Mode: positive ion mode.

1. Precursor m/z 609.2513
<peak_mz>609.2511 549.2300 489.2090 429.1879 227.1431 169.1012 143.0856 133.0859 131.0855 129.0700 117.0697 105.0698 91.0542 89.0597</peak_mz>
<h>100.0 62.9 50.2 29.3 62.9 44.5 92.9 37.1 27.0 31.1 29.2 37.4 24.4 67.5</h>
<label>"precursor" "C26H38NaO11+ (C2H4O2 lost)" "C24H34NaO9+" "C22H30NaO7+" "C16H19O+" "C13H13+" "C11H11+" "" "C10H11+" "C10H9+" "C9H9+" "C8H9+" "C7H7+" "C4H9O2+"</label>
Call: C28H42NaO13+; most likely C28H42O13 as [M+Na]+. No structure assigned. It comes off at 296 s.

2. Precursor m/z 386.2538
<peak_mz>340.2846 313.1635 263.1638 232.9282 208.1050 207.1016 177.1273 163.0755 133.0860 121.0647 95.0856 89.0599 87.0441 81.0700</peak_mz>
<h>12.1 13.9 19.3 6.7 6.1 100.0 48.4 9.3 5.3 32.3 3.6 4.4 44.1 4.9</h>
<label>"" "C16H25O6+ (*c1cc(CCC(=O)OCCOCCOCCO)cc(C)c1O)" "" "" "" "C12H15O3+" "C12H17O+ (*Cc1cc(C)c(O)c(C(C)(C)C)c1)" "C10H11O2+" "" "C8H9O+" "" "C4H9O2+ (*CCOCCO)" "C4H7O2+" "C6H9+"</label>
Call: Likely Cc1cc(CCC(=O)OCCOCCOCCO)cc(C(C)(C)C)c1O (C20H32O6, [M+NH4]+). It comes off at 296 s.
Possible structures for C20H32O6 [M+NH4]+ (probability): Cc1cc(CCC(=O)OCCOCCOCCO)cc(C(C)(C)C)c1O, p=0.78; not listed, p=0.22

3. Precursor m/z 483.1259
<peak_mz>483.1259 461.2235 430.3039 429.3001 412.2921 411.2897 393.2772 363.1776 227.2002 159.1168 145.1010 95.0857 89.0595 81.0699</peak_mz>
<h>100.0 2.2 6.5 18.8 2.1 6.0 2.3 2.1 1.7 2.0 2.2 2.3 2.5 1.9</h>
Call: By mass alone: 159.1168 C12H15+, 145.1010 C11H13+, 95.0857 C7H11+, 89.0595 C4H9O2+, 81.0699 C6H9+. It comes off at 296 s.

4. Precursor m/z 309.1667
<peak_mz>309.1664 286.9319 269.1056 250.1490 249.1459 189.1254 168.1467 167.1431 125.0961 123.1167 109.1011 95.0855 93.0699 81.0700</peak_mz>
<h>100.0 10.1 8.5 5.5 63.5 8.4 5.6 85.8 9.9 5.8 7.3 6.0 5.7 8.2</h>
<label>"precursor" "" "" "" "C13H22NaO3+ (C2H4O2 lost)" "C11H18NaO+" "" "C11H19O+" "C8H13O+" "C9H15+" "C8H13+" "C7H11+" "C7H9+" "C6H9+"</label>
Call: Best ion formula, uncertain: C15H26NaO5+. A better scan would help confirm this. It comes off at 297 s.

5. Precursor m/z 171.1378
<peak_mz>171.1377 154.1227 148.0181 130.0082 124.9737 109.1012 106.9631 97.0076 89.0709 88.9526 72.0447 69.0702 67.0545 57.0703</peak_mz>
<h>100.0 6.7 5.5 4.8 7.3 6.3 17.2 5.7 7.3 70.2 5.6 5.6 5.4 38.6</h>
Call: Composition C10H19O2+; not identified further. It comes off at 298 s.

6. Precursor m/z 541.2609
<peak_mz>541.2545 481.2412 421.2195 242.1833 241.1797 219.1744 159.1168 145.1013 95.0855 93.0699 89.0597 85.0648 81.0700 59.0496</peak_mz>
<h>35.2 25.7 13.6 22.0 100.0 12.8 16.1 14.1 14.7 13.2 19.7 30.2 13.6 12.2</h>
<label>"" "C25H37O9+ (C2H4O2 lost)" "" "" "C14H25O3+" "C15H23O+" "C12H15+" "C11H13+" "C7H11+" "C7H9+" "C4H9O2+" "C5H9O+" "C6H9+" "C3H7O+"</label>
Call: Best ion formula, uncertain: C27H41O11+. A better scan would help confirm this. It comes off at 298 s.

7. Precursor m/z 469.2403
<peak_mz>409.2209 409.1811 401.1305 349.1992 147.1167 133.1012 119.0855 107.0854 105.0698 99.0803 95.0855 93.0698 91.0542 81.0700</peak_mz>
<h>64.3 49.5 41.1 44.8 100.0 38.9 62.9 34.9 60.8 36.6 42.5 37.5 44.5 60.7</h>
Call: Formula candidates: C22H38NaO9+ (95% of fragment height). Mass differences fit C2H4O2 to 409.2209. By mass alone: 147.1167 C11H15+, 119.0855 C9H11+, 107.0854 C8H11+, 105.0698 C8H9+, 95.0855 C7H11+, 93.0698 C7H9+, 91.0542 C7H7+, 81.0700 C6H9+. Possible markers: 91.0542 (benzyl or tropylium). It comes off at 298 s.

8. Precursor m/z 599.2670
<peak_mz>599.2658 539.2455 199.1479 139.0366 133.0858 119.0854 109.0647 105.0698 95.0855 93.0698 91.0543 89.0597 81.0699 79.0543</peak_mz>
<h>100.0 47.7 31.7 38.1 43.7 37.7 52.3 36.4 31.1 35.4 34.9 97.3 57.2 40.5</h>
<label>"precursor" "C25H40NaO11+ (C2H4O2 lost)" "C15H19+" "C5H8NaO3+" "" "C9H11+" "C7H9O+" "C8H9+" "C7H11+" "C7H9+" "C7H7+" "C4H9O2+" "C6H9+" "C6H7+"</label>
Call: Best ion formula, uncertain: C27H44NaO13+. This ion alone may not settle the call. It comes off at 298 s.

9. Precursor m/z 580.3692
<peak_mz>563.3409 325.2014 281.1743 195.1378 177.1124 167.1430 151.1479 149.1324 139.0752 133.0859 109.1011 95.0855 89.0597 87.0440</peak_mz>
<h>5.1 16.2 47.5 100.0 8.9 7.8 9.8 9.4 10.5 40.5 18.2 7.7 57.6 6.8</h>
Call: By mass alone: 167.1430 C11H19O+, 151.1479 C11H19+, 149.1324 C11H17+, 109.1011 C8H13+, 95.0855 C7H11+, 89.0597 C4H9O2+, 87.0440 C4H7O2+. Possible markers: 89.0597 (polyethylene glycol unit). It comes off at 299 s.

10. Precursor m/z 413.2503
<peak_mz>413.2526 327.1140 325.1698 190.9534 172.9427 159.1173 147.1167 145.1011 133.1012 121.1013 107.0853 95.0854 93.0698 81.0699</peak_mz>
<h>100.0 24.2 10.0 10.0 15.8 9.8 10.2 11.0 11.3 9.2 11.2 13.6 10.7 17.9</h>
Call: By mass alone: 159.1173 C12H15+, 147.1167 C11H15+, 145.1011 C11H13+, 121.1013 C9H13+, 107.0853 C8H11+, 95.0854 C7H11+, 93.0698 C7H9+, 81.0699 C6H9+. It comes off at 299 s.

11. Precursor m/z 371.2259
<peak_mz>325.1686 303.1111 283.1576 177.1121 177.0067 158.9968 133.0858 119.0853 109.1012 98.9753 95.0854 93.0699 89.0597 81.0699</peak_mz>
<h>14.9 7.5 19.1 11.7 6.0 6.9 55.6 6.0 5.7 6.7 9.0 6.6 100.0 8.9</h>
<label>"" "" "" "C8H17O4+" "" "" "" "C9H11+" "C8H13+" "" "C7H11+" "C7H9+" "C4H9O2+" "C6H9+"</label>
Call: Tentatively Octaethylene glycol, OCCOCCOCCOCCOCCOCCOCCOCCO (C16H34O9, [M+H]+). A better scan would help confirm this. It comes off at 300 s.
Possible structures for C16H34O9 [M+H]+ (probability): Octaethylene glycol, OCCOCCOCCOCCOCCOCCOCCOCCO, p=0.53; not listed, p=0.47

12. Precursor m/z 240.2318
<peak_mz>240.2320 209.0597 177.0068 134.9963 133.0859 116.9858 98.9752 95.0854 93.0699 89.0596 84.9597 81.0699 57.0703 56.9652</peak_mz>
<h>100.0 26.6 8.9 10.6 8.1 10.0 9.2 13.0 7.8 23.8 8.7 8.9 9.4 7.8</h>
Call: Composition C15H30NO+; not identified further. Possibly formed in the source. It comes off at 301 s.

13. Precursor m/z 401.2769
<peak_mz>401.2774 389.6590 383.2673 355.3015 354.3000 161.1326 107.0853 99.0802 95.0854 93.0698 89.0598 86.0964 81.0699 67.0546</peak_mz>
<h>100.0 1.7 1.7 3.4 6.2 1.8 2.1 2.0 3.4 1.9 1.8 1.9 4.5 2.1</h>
<label>"precursor" "" "C24H35N2O2+ (H2O lost)" "" "" "C12H17+" "C8H11+" "C6H11O+" "C7H11+" "C7H9+" "" "C5H12N+" "C6H9+" "C5H7+"</label>
Call: Best ion formula, uncertain: C24H37N2O3+. A better scan would help confirm this. It comes off at 301 s.

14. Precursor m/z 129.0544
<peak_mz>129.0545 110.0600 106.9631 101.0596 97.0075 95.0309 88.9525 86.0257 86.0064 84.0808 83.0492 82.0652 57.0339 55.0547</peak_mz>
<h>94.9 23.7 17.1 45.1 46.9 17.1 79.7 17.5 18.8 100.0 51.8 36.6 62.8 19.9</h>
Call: Mass differences fit CO to 101.0596, CH2O2 to 83.0492, C2H2O3 to 55.0547. By mass alone: 101.0596 C5H9O2+, 83.0492 C5H7O+, 57.0339 C3H5O+, 55.0547 C4H7+. It comes off at 302 s.

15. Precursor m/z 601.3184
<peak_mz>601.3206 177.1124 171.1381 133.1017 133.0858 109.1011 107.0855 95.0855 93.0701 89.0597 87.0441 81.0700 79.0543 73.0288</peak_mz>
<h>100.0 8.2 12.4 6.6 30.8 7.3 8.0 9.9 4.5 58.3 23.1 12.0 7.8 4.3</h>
<label>"precursor" "C8H17O4+" "C10H19O2+" "" "" "C8H13+" "C8H11+" "C7H11+" "C7H9+" "C4H9O2+" "C4H7O2+" "C6H9+" "C6H7+" "C3H5O2+"</label>
Call: C28H50NaO12+; most likely C28H50O12 as [M+Na]+. No structure assigned. This ion alone may not settle the call. It comes off at 302 s.

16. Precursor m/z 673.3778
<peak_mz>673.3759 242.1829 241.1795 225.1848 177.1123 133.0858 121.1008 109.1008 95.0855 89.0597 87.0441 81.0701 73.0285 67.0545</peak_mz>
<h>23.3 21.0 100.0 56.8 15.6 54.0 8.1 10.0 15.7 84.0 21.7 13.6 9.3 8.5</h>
<label>"precursor" "" "C14H25O3+" "C14H25O2+" "C8H17O4+" "" "C9H13+" "C8H13+" "C7H11+" "C4H9O2+" "C4H7O2+" "C6H9+" "C3H5O2+" "C5H7+"</label>
Call: C32H58NaO13+; most likely C32H58O13 as [M+Na]+. No structure assigned. This ion alone may not settle the call. It comes off at 303 s.

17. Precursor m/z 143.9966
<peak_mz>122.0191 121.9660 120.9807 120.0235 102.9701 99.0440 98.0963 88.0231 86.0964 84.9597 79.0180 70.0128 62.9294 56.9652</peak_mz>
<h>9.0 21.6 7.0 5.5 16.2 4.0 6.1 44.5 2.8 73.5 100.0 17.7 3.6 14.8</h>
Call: By mass alone: 79.0180 C5H3O+. It comes off at 304 s.

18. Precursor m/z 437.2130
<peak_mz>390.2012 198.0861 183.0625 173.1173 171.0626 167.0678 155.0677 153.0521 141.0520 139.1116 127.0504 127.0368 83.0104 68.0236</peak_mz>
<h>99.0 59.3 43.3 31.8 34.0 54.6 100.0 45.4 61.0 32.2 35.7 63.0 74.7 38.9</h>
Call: By mass alone: 173.1173 C9H17O3+, 139.1116 C9H15O+, 127.0504 C5H7N2O2+, 68.0236 C2H2N3+. It comes off at 304 s.

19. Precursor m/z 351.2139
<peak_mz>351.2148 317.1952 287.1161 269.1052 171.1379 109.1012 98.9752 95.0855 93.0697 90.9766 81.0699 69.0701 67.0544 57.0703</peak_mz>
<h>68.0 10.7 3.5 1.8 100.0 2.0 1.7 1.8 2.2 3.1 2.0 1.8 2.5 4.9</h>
<label>"precursor" "" "" "" "C10H19O2+" "" "" "" "" "" "" "" "" "C4H9+"</label>
Call: Best ion formula, uncertain: C18H32NaO5+. A better scan would help confirm this. It comes off at 304 s.

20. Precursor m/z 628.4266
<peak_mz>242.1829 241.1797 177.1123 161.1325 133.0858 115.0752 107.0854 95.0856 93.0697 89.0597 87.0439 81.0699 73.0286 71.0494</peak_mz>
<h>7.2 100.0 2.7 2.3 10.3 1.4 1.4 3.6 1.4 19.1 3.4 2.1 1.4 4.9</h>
<label>"" "C14H25O3+" "" "" "" "" "" "" "" "C4H9O2+" "" "" "" "C4H7O+"</label>
Call: C30H62NO12+; most likely C30H58O12 as [M+NH4]+. No structure assigned. It comes off at 304 s.

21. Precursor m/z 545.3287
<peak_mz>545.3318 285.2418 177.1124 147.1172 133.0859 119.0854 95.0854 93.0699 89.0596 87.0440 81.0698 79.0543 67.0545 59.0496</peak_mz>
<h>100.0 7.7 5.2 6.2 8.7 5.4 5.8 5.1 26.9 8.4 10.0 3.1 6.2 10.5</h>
<label>"precursor" "C17H33O3+" "C8H17O4+" "C11H15+" "" "C9H11+" "C7H11+" "C7H9+" "C4H9O2+" "C4H7O2+" "C6H9+" "C6H7+" "C5H7+" "C3H7O+"</label>
Call: C26H50NaO10+; most likely C26H50O10 as [M+Na]+. No structure assigned. This ion alone may not settle the call. It comes off at 305 s.

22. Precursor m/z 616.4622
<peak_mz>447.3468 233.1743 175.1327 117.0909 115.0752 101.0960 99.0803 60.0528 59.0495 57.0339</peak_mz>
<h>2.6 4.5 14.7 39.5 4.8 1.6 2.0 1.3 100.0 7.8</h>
<label>"" "C12H25O4+" "C9H19O3+" "C6H13O2+" "C6H11O2+" "" "" "" "C3H7O+" "C3H5O+"</label>
Call: Likely PPG (10), CC(O)COC(C)COC(C)COC(C)COC(C)COC(C)COC(C)COC(C)COC(C)COC(C)CO (C30H62O11, [M+NH4]+). It comes off at 309 s.
Possible structures for C30H62O11 [M+NH4]+ (probability): PPG (10), CC(O)COC(C)COC(C)COC(C)COC(C)COC(C)COC(C)COC(C)COC(C)COC(C)CO, p=0.81; CC(O)COC(C)COC(C)COC(C)COC(C)COCC(C)OCC(C)OCC(C)OCC(C)OCC(C)O, p=0.06; not listed, p=0.13

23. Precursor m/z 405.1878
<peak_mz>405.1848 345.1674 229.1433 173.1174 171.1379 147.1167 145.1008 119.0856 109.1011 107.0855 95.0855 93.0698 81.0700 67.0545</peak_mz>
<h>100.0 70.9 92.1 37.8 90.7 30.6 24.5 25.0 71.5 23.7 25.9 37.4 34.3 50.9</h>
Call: Formula candidates: C20H30NaO7+ (96% of fragment height). Mass differences fit C2H4O2 to 345.1674. By mass alone: 173.1174 C9H17O3+, 171.1379 C10H19O2+, 147.1167 C11H15+, 145.1008 C11H13+, 119.0856 C9H11+, 109.1011 C8H13+, 107.0855 C8H11+, 95.0855 C7H11+, 93.0698 C7H9+, 81.0700 C6H9+, 67.0545 C5H7+. It comes off at 310 s.

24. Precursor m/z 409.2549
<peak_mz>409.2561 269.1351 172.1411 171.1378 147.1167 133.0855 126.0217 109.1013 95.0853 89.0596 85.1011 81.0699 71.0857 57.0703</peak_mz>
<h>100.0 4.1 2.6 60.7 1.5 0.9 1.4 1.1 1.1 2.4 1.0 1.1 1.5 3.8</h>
<label>"precursor" "C12H22NaO5+" "" "C10H19O2+" "" "" "" "" "" "" "" "" "" "C4H9+"</label>
Call: Best ion formula, uncertain: C21H38NaO6+. This spectrum alone may not be enough to confirm it. It comes off at 310 s.

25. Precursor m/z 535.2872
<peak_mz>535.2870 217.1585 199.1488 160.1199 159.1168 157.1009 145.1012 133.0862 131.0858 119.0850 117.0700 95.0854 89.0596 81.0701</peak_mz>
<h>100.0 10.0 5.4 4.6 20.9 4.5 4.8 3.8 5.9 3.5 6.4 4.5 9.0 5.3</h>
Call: By mass alone: 159.1168 C12H15+, 157.1009 C12H13+, 145.1012 C11H13+, 131.0858 C10H11+, 119.0850 C9H11+, 117.0700 C9H9+, 95.0854 C7H11+, 89.0596 C4H9O2+, 81.0701 C6H9+. Possible markers: 89.0596 (polyethylene glycol unit). It comes off at 311 s.

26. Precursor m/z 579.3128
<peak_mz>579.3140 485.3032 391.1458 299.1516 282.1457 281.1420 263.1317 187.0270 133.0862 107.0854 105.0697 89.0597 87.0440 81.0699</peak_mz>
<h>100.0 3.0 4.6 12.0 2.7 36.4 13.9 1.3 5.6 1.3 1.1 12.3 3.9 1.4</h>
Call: By mass alone: 89.0597 C4H9O2+, 87.0440 C4H7O2+. Possible markers: 89.0597 (polyethylene glycol unit). It comes off at 312 s.

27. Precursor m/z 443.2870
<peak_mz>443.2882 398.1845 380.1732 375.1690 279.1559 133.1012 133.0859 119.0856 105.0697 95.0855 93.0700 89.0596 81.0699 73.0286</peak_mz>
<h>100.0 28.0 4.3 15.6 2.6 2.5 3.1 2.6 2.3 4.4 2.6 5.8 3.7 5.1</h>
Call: Best ion formula, uncertain: C24H40N2NaO4+. This ion alone may not settle the call. It comes off at 313 s.

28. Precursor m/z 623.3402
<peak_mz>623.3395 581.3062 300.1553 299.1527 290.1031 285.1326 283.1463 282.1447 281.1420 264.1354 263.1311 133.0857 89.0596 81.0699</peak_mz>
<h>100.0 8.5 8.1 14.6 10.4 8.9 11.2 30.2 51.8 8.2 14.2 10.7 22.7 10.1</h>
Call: By mass alone: 89.0596 C4H9O2+, 81.0699 C6H9+. Possible markers: 89.0596 (polyethylene glycol unit). It comes off at 314 s.

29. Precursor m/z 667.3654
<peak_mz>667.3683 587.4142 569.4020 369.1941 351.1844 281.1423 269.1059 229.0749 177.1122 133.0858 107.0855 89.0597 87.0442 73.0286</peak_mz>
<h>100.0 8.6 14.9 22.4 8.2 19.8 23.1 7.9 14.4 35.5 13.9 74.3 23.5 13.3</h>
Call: By mass alone: 107.0855 C8H11+, 89.0597 C4H9O2+, 87.0442 C4H7O2+, 73.0286 C3H5O2+. Possible markers: 89.0597 (polyethylene glycol unit). It comes off at 315 s.

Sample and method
Organism: Homo sapiens
Instrument: Q Exactive
Study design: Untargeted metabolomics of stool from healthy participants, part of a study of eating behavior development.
Sample: extract: ethanol-water (9:1); method: C18 RP-UHPLC, Q Exactive, positive mode; material: stool; clinical group: healthy
Project: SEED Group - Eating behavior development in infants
Keywords: Metabolomics
Repository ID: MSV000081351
